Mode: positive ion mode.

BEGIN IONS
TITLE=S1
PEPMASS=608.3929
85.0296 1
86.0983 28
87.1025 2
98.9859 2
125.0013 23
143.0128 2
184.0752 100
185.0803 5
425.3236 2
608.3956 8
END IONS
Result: A weak lead: PC 22:1;O, C30H58NO9P, [M+H]+. Eluted at 208 s.

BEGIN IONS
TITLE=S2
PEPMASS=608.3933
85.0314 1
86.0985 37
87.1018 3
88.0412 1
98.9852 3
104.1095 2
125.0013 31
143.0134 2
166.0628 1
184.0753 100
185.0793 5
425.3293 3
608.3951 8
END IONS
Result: A weak lead: PC 22:1;O, C30H58NO9P, [M+H]+. Eluted at 209 s.

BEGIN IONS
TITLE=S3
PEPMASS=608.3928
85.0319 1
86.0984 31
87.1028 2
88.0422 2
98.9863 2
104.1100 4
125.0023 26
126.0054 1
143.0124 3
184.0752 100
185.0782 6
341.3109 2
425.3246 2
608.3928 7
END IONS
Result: A weak lead: PC 22:1;O, C30H58NO9P, [M+H]+. Eluted at 210 s.

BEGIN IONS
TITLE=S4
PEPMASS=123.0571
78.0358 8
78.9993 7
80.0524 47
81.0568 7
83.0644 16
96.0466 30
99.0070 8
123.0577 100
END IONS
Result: Mass differences fit HCN to 96.0466, HNCO to 80.0524, CH3NO to 78.0358. No confident formula. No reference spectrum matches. Eluted at 243 s.

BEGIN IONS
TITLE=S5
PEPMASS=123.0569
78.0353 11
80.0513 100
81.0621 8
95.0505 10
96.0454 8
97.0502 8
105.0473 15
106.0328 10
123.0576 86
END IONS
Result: Mass differences fit H2O to 105.0473, HNCO to 80.0513, CH3NO to 78.0353. No confident formula. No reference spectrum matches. Eluted at 246 s.

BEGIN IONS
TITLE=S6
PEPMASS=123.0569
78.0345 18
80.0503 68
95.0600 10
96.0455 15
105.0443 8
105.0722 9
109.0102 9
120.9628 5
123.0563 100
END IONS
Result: Mass differences fit HCN to 96.0455, HNCO to 80.0503, CH3NO to 78.0345. No confident formula. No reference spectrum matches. Eluted at 253 s.

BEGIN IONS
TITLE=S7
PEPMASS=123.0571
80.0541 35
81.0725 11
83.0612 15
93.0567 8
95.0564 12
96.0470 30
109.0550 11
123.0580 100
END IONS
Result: Mass differences fit HCN to 96.0470. No confident formula. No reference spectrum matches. Eluted at 254 s.

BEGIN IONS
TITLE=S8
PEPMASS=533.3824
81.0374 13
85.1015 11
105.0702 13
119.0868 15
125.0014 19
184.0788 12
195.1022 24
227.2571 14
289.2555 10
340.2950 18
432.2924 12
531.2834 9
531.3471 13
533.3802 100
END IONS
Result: No confident formula. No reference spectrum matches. Eluted at 292 s.

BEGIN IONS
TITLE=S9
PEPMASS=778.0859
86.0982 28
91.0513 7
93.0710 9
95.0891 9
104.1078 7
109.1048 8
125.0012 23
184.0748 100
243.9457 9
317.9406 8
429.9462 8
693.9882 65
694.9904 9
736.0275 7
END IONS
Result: No confident formula. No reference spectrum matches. Eluted at 299 s.

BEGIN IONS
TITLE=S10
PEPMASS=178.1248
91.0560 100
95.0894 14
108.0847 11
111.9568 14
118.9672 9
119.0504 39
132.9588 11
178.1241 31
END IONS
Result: Mass differences fit C3H9N to 119.0504. Tentative composition C11H16NO+. A better scan would help confirm this. Some main peaks are unassigned, so the spectrum may be mixed. Eluted at 300 s.

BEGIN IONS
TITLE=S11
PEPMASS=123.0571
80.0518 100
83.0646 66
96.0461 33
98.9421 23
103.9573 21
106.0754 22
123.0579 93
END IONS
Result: Mass differences fit HCN to 96.0461, HNCO to 80.0518. No confident formula. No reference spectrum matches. Eluted at 301 s.

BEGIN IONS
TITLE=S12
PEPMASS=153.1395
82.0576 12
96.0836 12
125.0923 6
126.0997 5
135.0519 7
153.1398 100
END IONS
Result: Tentative composition C9H17N2+. Eluted at 312 s.

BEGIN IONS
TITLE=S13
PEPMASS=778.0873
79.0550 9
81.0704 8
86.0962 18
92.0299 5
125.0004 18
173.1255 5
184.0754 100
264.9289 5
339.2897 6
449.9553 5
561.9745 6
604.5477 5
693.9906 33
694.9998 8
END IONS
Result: No confident formula. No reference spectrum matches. Eluted at 322 s.

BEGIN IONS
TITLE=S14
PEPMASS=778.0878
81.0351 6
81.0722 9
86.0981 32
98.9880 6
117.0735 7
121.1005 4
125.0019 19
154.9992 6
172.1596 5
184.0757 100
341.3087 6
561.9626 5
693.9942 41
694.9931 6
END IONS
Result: No confident formula. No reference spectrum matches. Eluted at 325 s.

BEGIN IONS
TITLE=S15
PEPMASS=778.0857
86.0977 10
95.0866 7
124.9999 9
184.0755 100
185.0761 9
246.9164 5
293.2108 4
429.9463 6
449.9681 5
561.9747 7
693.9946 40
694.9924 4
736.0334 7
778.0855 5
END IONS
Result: No confident formula. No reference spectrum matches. Eluted at 329 s.

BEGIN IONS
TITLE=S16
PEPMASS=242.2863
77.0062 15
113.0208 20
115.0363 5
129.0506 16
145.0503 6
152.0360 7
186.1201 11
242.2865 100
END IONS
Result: Tentative composition C16H36N+. A better scan would help confirm this. Eluted at 349 s.

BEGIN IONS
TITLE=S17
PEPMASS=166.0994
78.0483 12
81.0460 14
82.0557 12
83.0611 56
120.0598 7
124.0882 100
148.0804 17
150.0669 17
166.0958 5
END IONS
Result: Mass differences fit C2H2O to 124.0882. No confident formula. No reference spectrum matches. Eluted at 350 s.

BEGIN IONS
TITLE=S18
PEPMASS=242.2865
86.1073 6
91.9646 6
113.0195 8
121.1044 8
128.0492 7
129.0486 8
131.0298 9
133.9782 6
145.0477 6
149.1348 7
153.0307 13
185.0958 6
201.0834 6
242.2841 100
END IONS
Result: Tentative composition C16H36N+. A better scan would help confirm this. Eluted at 360 s.

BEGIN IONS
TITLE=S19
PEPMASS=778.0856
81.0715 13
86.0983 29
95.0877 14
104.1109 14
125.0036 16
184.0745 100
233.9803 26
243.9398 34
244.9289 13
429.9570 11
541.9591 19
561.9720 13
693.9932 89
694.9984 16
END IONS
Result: No confident formula. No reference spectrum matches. Eluted at 360 s.

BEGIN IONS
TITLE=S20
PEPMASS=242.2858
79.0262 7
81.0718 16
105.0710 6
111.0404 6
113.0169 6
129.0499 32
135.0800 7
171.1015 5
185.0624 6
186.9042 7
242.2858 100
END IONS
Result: Tentative composition C16H36N+. A better scan would help confirm this. Eluted at 360 s.

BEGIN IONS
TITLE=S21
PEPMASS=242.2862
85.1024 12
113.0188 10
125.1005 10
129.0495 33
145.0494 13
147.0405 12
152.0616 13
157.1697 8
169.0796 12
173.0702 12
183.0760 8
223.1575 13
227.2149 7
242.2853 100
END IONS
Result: Tentative composition C16H36N+. A better scan would help confirm this. Eluted at 361 s.

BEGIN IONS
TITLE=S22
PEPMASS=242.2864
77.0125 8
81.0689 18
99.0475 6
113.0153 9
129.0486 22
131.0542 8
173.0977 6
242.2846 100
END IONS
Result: Tentative composition C16H36N+. A better scan would help confirm this. Eluted at 361 s.

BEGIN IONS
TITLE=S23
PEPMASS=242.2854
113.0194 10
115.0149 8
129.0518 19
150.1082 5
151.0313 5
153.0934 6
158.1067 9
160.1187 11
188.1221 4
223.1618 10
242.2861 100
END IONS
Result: Tentative composition C16H36N+. A better scan would help confirm this. Eluted at 362 s.

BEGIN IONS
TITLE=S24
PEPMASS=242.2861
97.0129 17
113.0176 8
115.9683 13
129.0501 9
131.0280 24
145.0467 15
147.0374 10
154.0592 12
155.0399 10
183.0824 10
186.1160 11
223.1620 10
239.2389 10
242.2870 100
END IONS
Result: Tentative composition C16H36N+. A better scan would help confirm this. Eluted at 363 s.

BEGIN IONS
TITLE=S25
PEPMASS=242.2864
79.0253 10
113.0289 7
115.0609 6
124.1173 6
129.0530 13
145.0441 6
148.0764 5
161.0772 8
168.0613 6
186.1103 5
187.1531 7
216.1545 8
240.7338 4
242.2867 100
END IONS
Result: Tentative composition C16H36N+. A better scan would help confirm this. Eluted at 364 s.

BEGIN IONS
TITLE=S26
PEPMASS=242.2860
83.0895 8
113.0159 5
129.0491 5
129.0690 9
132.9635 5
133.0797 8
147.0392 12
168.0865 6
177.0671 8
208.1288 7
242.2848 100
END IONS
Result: The ion is C16H36N+. A better scan would help confirm this. Eluted at 365 s.

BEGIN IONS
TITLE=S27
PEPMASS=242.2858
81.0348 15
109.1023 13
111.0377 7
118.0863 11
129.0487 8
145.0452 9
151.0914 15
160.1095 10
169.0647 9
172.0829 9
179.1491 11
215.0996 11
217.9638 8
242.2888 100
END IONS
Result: No confident formula. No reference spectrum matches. Eluted at 366 s.

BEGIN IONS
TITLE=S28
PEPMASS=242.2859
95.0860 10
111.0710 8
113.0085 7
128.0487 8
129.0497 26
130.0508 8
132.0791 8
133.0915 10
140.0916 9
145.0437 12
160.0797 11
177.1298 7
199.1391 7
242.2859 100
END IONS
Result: Tentative composition C16H36N+. A better scan would help confirm this. Eluted at 366 s.

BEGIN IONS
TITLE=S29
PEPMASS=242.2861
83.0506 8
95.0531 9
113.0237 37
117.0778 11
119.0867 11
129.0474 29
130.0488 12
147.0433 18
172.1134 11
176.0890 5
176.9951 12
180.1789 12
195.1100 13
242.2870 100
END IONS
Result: Tentative composition C16H36N+. A better scan would help confirm this. Some main peaks are unassigned, so the spectrum may be mixed. Eluted at 369 s.

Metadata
The study covers: Mus musculus, Trypanosoma cruzi
Instrument: maXis
Preparation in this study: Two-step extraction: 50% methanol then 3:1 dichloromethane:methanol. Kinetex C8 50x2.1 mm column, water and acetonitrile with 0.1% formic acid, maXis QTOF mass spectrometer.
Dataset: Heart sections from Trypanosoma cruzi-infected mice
